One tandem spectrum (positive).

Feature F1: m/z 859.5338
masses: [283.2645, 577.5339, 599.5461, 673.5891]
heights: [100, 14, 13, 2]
Tentative composition C43H81NaO13P+. This scan alone may not settle the call. Estimated probability 0.70. Elutes at 1012 s.

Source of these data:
Species: Homo sapiens
Mass spectrometer: LTQ Orbitrap Velos
Time: 48 h
Material: cells
Strain: HEK293T
Treatment: viral protein orf6 plasmid
Study: A global lipid map reveals host dependency factors conserved across SARS-CoV-2 variants
Tags: SARS-CoV-2, coronavirus, COVID-19, lipidomics, triacylglycerol, lipid droplets
MassIVE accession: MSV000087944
